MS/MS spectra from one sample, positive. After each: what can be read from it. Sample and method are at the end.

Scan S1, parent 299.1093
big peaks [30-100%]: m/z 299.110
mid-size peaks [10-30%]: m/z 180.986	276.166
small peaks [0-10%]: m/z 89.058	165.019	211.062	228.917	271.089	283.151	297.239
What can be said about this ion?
The ion is C12H20NaO7+. A better scan would help confirm this. RT 3.9 min.

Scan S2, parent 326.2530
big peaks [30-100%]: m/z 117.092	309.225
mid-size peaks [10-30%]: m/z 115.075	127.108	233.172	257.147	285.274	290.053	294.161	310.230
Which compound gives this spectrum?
Neutral losses: NH3 to 309.225. By mass alone: 117.092 C6H13O2+. No confident formula. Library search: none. RT 3.4 min.

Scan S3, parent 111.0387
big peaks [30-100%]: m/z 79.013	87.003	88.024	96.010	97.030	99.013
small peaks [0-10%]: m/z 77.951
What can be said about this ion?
Neutral losses: CH4O to 79.013. No confident formula. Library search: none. RT 2.0 min.

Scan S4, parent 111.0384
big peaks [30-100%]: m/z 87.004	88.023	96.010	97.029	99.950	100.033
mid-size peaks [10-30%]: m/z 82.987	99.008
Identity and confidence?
No confident formula. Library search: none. RT 2.1 min.

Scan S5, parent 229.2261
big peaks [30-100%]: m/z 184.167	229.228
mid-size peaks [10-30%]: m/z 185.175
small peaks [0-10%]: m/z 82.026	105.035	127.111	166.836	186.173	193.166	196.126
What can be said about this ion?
Neutral losses: C2H7N to 184.167. The ion is C13H29N2O+. A better scan would help confirm this. RT 3.5 min.

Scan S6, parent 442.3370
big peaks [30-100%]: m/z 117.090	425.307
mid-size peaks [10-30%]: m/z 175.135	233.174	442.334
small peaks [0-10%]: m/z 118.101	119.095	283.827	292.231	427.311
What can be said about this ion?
Neutral losses: NH3 to 425.307. Best ion formula, uncertain: C21H48NO8+. Another ion of the same compound would help confirm this. Confidence 0.83. RT 4.2 min.

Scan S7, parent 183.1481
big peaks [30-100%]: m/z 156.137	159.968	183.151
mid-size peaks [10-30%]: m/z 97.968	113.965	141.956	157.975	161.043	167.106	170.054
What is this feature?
Neutral losses: HCN to 156.137. The ion is C10H19N2O+. A better scan would help confirm this. Some main peaks are unassigned, so the spectrum may be mixed. RT 3.5 min.

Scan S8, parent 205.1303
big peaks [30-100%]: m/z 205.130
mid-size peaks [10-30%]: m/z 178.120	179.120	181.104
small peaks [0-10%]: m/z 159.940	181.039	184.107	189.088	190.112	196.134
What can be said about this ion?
Neutral losses: HCN to 178.120. Best ion formula, uncertain: C10H18N2NaO+. A better scan would help confirm this. RT 3.4 min.

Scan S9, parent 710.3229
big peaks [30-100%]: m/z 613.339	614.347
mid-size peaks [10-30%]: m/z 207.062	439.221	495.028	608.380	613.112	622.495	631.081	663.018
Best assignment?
No confident formula. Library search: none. RT 2.9 min.

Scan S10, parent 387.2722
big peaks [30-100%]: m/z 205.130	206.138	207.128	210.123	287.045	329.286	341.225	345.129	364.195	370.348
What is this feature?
The ion is C20H36N4NaO2+. A better scan would help confirm this. Some main peaks are unassigned, so the spectrum may be mixed. RT 3.4 min.

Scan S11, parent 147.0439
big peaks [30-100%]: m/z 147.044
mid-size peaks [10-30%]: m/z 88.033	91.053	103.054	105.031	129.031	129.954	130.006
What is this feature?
Neutral losses: CO2 to 103.054. Assigned ions: 103.054 C8H7+, 91.053 C7H7+. Best ion formula, uncertain: C9H7O2+. RT 3.3 min.

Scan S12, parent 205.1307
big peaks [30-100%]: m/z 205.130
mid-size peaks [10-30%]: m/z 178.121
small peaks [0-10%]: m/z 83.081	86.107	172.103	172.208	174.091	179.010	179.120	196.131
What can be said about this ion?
Best ion formula, uncertain: C10H18N2NaO+. A better scan would help confirm this. RT 3.4 min.

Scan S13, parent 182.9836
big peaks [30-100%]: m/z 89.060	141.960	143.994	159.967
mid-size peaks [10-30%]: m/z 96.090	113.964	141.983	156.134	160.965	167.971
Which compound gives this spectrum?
Reads as inorganic or metal-containing ion. A better scan would help confirm this. Confidence 0.67. RT 2.1 min.

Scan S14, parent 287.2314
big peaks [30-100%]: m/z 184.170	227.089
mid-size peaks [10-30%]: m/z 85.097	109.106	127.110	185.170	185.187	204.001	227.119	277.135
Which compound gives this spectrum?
Best ion formula, uncertain: C15H31N2O3+. A better scan would help confirm this. Some main peaks are unassigned, so the spectrum may be mixed. RT 3.5 min.

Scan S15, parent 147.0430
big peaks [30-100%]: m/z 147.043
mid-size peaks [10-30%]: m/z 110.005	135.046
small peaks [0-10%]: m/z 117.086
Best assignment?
Best ion formula, uncertain: C9H7O2+. A better scan would help confirm this. RT 3.3 min.

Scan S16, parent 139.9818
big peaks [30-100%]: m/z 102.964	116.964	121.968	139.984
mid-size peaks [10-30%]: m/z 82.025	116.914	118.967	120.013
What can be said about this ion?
Reads as inorganic or metal-containing ion. A better scan would help confirm this. Confidence 0.76. RT 2.4 min.

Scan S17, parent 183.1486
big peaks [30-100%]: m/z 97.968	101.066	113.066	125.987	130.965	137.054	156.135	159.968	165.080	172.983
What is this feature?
The ion is C10H19N2O+. A better scan would help confirm this. Some main peaks are unassigned, so the spectrum may be mixed. RT 4.0 min.

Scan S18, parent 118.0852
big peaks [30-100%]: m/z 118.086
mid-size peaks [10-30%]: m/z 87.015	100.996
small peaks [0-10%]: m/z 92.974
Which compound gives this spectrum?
Best ion formula, uncertain: C5H12NO2+. A better scan would help confirm this. RT 3.1 min.

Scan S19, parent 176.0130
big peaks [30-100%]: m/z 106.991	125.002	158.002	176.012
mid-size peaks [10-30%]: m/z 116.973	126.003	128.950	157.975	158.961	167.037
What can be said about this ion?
Neutral losses: H2O to 158.002. Ranked ion formulas (unconfirmed): C4H6N3O3S+ 0.52. The first would be C4H5N3O3S as [M+H]+. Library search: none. RT 2.9 min.

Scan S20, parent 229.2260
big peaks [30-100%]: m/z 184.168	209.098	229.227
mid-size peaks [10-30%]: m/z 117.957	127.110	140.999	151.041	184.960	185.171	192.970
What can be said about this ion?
Neutral losses: C2H7N to 184.168. The ion is C13H29N2O+. A better scan would help confirm this. Some main peaks are unassigned, so the spectrum may be mixed. RT 3.6 min.

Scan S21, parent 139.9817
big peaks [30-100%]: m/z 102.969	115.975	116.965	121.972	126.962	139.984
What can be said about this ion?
Reads as inorganic or metal-containing ion. A better scan would help confirm this. Confidence 0.76. RT 2.2 min.

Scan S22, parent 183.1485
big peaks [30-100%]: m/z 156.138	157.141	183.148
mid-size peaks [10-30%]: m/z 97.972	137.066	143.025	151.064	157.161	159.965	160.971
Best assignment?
Neutral losses: HCN to 156.138. The ion is C10H19N2O+. A better scan would help confirm this. Some main peaks are unassigned, so the spectrum may be mixed. RT 3.4 min.

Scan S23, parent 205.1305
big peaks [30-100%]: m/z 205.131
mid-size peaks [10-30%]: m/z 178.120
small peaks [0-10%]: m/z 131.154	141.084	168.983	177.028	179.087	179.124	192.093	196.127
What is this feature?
Neutral losses: HCN to 178.120. Best ion formula, uncertain: C10H18N2NaO+. A better scan would help confirm this. RT 3.4 min.

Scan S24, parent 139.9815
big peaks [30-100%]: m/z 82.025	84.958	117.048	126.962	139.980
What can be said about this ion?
Reads as inorganic or metal-containing ion. A better scan would help confirm this. Confidence 0.77. RT 2.5 min.

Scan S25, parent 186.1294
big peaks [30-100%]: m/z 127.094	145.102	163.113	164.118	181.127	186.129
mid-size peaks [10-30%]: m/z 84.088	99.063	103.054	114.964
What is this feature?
By mass alone: 145.102 C11H13+, 103.054 C8H7+. No confident formula. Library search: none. RT 4.1 min.

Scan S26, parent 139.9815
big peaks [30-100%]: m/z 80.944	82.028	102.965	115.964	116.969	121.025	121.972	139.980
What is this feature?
Reads as inorganic or metal-containing ion. A better scan would help confirm this. Confidence 0.69. RT 2.6 min.

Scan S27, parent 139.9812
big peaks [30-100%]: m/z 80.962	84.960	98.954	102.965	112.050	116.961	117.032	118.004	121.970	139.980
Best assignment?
Reads as inorganic or metal-containing ion. A better scan would help confirm this. Confidence 0.71. RT 2.4 min.

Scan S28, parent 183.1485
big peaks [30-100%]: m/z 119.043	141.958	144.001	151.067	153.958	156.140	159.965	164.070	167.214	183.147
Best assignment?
The ion is C10H19N2O+. A better scan would help confirm this. Some main peaks are unassigned, so the spectrum may be mixed. RT 4.1 min.

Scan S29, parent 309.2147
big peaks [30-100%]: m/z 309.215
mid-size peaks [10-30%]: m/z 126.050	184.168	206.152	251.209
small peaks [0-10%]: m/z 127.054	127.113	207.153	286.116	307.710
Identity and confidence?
Best ion formula, uncertain: C15H30N2NaO3+. Another ion of the same compound would help confirm this. RT 3.4 min.

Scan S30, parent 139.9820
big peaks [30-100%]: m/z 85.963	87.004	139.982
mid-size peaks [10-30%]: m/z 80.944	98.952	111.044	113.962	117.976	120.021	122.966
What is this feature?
Reads as inorganic or metal-containing ion. A better scan would help confirm this. Confidence 0.71. RT 2.0 min.

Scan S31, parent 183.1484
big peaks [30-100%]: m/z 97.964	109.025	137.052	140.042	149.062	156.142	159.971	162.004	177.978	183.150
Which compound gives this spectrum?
The ion is C10H19N2O+. A better scan would help confirm this. Some main peaks are unassigned, so the spectrum may be mixed. RT 4.0 min.

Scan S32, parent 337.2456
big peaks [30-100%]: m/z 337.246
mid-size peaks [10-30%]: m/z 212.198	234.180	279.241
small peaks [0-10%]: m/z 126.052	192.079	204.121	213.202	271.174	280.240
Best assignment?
The ion is C17H34N2NaO3+. Another ion of the same compound would help confirm this. RT 4.1 min.

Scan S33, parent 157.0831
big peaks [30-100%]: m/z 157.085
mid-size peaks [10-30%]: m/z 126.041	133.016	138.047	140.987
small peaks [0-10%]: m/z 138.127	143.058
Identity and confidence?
Best ion formula, uncertain: C6H14NaO3+. Another ion of the same compound would help confirm this. RT 2.6 min.

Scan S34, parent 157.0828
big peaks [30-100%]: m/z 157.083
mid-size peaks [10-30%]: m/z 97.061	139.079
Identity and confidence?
Neutral losses: C2H4O2 to 97.061. Best ion formula, uncertain: C6H14NaO3+. Another ion of the same compound would help confirm this. Confidence 0.53. RT 3.4 min.

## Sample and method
Study organism: Homo sapiens
Mass spectrometer: maXis
Method: UPLC-Q-TOF maXis positive mode
Material: personal beauty product
Dataset: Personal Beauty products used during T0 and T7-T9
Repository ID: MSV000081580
